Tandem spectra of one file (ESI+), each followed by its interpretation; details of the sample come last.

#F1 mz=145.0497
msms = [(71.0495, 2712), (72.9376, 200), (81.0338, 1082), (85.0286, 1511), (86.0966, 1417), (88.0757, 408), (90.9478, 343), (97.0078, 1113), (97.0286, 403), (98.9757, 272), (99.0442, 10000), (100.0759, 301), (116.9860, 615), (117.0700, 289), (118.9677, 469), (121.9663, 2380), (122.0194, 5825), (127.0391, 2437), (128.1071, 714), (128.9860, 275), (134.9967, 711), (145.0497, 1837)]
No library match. Formula: undetermined. Losses from the precursor: H2O to 127.0391, CH2O2 to 99.0442, C2H4O2 to 85.0286, C2H2O3 to 71.0495. By mass alone: 127.0391 C6H7O3+, 99.0442 C5H7O2+, 85.0286 C4H5O2+, 81.0338 C5H5O+, 71.0495 C4H7O+. RT 1.9 min.

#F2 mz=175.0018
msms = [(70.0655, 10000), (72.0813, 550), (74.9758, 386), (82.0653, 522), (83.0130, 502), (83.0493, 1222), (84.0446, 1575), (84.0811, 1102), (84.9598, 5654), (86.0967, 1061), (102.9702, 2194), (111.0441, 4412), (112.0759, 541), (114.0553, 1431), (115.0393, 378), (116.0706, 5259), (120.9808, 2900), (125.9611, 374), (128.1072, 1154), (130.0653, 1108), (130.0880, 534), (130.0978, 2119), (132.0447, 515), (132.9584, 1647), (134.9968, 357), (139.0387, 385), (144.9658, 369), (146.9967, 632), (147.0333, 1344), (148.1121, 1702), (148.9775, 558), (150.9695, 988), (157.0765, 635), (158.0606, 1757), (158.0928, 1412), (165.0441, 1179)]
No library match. Formula: undetermined. By mass alone: 83.0130 C4H3O2+. RT 2.0 min.

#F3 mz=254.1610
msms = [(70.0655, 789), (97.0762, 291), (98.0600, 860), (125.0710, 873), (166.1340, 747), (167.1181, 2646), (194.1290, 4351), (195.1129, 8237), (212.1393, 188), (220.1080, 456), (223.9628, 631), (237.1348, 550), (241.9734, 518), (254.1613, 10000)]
Tentatively Verpacamide A, NC(N)=NCCCC1NC(=O)C2CCCN2C1=O or a related isomer (C11H19N5O2, [M+H]+). Likely class: Carboxylic acids and derivatives. RT 2.0 min.
Peak formulas, by exact mass: 254.1613 precursor; 237.1348 C11H17N4O2+ (loss of NH3); 195.1129 C10H15N2O2+ (loss of CH5N3); 194.1290 C10H16N3O+ (loss of CH4N2O); 167.1181 C9H15N2O+ (loss of C2H5N3O); 166.1340 C9H16N3+ (loss of C2H4N2O2); 125.0710 C6H9N2O+ (loss of C5H11N3O); 98.0600 C5H8NO+ (loss of C6H12N4O); 70.0655 C4H8N+ (loss of C7H12N4O2)
Possible structures for C11H19N5O2 [M+H]+ (probability): Verpacamide A, NC(N)=NCCCC1NC(=O)C2CCCN2C1=O: 0.59; not listed: 0.41

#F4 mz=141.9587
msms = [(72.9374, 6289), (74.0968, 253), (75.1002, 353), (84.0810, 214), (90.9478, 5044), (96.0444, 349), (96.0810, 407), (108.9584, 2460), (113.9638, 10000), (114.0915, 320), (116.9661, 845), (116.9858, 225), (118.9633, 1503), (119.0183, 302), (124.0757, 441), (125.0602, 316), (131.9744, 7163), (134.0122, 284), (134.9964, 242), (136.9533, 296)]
Likely inorganic or metal-containing ion. RT 2.1 min.

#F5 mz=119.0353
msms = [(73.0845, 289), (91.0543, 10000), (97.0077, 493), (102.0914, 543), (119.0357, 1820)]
The ion is C5H3N4+. This ion alone may not settle the call. RT 2.1 min.

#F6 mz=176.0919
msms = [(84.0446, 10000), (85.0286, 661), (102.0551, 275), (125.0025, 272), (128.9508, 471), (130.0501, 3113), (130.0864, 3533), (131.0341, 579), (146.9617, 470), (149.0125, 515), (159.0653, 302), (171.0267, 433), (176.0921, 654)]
[M+H]+ of C7H13NO4, probably Poly(gamma-ethyl L-glutamate), CCOC(=O)CCC(N)C(=O)O. Likely class: Carboxylic acids and derivatives. RT 2.2 min.
Peak formulas, by exact mass: 176.0921 precursor; 131.0341 C5H7O4+ (loss of C2H7N); 130.0864 C6H12NO2+ (loss of CH2O2); 130.0501 C5H8NO3+ (loss of C2H6O); 85.0286 C4H5O2+ (loss of C3H9NO2); 84.0446 C4H6NO+ (loss of C3H8O3)
Possible structures for C7H13NO4 [M+H]+ (probability): Poly(gamma-ethyl L-glutamate), CCOC(=O)CCC(N)C(=O)O: 0.76; not listed: 0.24

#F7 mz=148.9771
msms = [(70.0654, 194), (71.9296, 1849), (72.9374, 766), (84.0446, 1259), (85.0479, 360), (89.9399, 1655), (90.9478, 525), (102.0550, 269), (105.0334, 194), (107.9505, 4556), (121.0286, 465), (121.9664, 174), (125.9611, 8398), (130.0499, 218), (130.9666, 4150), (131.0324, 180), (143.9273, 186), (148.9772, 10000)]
Probably not a sample metabolite as such: iron adduct ion, FeC2H7NO3+. RT 2.2 min.

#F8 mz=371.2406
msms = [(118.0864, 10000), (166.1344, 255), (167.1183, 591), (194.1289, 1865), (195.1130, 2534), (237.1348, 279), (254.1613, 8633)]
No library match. Formula candidates: C16H31N6O4+ 0.27. By mass alone: 167.1183 C9H15N2O+, 118.0864 C5H12NO2+. RT 2.2 min.

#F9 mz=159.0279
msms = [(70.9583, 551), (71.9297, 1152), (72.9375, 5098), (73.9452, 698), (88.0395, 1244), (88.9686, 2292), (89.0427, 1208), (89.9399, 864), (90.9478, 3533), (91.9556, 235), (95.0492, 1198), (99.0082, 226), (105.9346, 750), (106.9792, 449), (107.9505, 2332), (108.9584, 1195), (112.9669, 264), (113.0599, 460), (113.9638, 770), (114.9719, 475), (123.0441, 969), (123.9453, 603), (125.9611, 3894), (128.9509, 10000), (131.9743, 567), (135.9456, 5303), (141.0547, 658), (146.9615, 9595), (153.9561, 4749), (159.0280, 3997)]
Likely inorganic or metal-containing ion. RT 2.2 min.

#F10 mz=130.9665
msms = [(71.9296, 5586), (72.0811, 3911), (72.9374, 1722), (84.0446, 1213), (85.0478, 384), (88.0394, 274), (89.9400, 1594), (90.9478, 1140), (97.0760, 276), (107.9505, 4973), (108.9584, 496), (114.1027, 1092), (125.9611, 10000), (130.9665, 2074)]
Likely inorganic or metal-containing ion. RT 2.3 min.

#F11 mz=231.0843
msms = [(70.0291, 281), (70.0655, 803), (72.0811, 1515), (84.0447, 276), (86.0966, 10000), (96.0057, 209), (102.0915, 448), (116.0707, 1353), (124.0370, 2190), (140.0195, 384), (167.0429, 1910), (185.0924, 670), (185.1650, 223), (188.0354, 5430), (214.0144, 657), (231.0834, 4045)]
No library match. Formula: undetermined. By mass alone: 72.0811 C4H10N+, 70.0655 C4H8N+. RT 2.4 min.

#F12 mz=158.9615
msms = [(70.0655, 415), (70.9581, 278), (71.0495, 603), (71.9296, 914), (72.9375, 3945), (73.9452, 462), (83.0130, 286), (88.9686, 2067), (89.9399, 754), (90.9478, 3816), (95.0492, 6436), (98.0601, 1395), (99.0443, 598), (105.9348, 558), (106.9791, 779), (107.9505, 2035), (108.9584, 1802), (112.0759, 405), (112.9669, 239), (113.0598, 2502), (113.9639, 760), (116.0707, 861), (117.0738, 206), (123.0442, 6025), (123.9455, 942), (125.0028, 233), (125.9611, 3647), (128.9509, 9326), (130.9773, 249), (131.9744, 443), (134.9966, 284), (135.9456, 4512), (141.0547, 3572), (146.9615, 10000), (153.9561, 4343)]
Probably not a sample metabolite as such: iron adduct ion, FeC3H5NO3+. RT 2.4 min.

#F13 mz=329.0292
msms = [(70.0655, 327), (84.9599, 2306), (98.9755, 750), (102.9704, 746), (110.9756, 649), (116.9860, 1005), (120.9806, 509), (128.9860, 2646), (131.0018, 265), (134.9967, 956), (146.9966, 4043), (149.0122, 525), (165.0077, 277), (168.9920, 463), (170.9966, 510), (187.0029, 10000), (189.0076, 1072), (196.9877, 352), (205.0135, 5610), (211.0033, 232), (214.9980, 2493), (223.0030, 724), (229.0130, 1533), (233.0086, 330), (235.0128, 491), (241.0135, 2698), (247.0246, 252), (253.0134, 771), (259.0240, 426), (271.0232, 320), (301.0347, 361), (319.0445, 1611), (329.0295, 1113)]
Probably not a sample metabolite as such: calcium adduct ion, CaC10H13N2O8+. RT 2.4 min.

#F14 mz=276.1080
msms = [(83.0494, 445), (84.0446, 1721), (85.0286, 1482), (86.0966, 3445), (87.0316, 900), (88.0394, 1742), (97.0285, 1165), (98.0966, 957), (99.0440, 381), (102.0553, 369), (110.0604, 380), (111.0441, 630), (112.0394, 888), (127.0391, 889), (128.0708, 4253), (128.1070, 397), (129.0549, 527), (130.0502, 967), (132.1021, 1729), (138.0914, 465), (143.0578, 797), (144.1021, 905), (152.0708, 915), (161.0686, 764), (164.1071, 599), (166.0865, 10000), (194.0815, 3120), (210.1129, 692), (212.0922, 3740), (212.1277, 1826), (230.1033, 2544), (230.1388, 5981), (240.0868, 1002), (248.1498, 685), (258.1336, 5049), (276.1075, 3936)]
Likely formula C11H17NO7 ([M+H]+, ion C11H18NO7+). Likely class: Carboxylic acids and derivatives. RT 2.4 min.
Peak formulas, by exact mass: 276.1075 precursor; 240.0868 C11H14NO5+ (loss of 2 H2O); 230.1033 C10H16NO5+ (loss of CH2O2); 212.0922 C10H14NO4+ (loss of CH2O2 + H2O); 194.0815 C10H12NO3+ (loss of CH6O4); 166.0865 C9H12NO2+ (loss of C2H6O5); 164.1071 C10H14NO+ (loss of CH4O6); 152.0708 C8H10NO2+ (loss of C3H8O5); 144.1021 C7H14NO2+ (loss of C4H4O5); 138.0914 C8H12NO+ (loss of C3H6O6); 132.1021 C6H14NO2+ (loss of C5H4O5); 130.0502 C5H8NO3+ (loss of C6H10O4); 129.0549 C6H9O3+ (loss of C5H9NO4); 128.0708 C6H10NO2+ (loss of C5H8O5); 127.0391 C6H7O3+ (loss of C5H11NO4); 112.0394 C5H6NO2+ (loss of C6H12O5); 111.0441 C6H7O2+ (loss of C5H11NO5); 98.0966 C6H12N+ (loss of C5H6O7); 97.0285 C5H5O2+ (loss of C6H13NO5); 88.0394 C3H6NO2+ (loss of C8H12O5); 86.0966 C5H12N+ (loss of C6H6O7); 85.0286 C4H5O2+ (loss of C7H13NO5); 84.0446 C4H6NO+ (loss of C7H12O6); 83.0494 C5H7O+ (loss of C6H11NO6)
Possible structures for C11H17NO7 [M+H]+ (probability): O=C(O)CCCC(C(=O)O)N1CC(O)CC1C(=O)O: 0.09; CC(=O)CCC(NC(CCC(=O)O)C(=O)O)C(=O)O (in silico): 0.06; not listed: 0.85

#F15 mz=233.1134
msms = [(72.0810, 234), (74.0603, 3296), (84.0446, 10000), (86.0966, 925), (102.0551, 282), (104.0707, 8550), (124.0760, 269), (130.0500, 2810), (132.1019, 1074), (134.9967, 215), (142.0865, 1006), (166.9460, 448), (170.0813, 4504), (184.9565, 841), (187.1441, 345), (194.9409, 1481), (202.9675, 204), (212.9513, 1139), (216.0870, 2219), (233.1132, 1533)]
Tentatively gamma-Glutamyl-2-aminobutyric acid, CCC(NC(=O)CCC(N)C(=O)O)C(=O)O (C9H16N2O5, [M+H]+). RT 2.5 min.
Peak formulas, by exact mass: 233.1132 precursor; 216.0870 C9H14NO5+ (loss of NH3); 170.0813 C8H12NO3+ (loss of CH5NO2); 142.0865 C7H12NO2+ (loss of C2H5NO3); 132.1019 C6H14NO2+ (loss of C3H3NO3); 130.0500 C5H8NO3+ (loss of C4H9NO2); 104.0707 C4H10NO2+ (loss of C5H7NO3); 86.0966 C5H12N+ (loss of C4H5NO5); 84.0446 C4H6NO+ (loss of C5H11NO4); 74.0603 C3H8NO+ (loss of C6H9NO4)
Possible structures for C9H16N2O5 [M+H]+ (probability): gamma-Glutamyl-2-aminobutyric acid, CCC(NC(=O)CCC(N)C(=O)O)C(=O)O: 0.52; CC(CNC(=O)CCC(N)C(=O)O)C(=O)O: 0.03; not listed: 0.45

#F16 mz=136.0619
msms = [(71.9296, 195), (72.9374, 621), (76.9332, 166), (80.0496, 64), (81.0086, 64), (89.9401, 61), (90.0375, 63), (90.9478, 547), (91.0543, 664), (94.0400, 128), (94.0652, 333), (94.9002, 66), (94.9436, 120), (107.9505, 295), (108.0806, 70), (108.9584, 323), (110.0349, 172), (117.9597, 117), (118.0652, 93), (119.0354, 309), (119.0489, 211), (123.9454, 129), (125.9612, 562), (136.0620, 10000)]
Ion formula probably C5H6N5+. RT 2.5 min.

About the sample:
Organism: Ampelomyces
Mass spectrometer: Q Exactive
Material: fungal Mycelia
Time: 24 h
Extract: methanol-water (1:1)
Method: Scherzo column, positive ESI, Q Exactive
Study: Tomato Endophyte Positive Mode
Tags: Tomato, Endophyte
Repository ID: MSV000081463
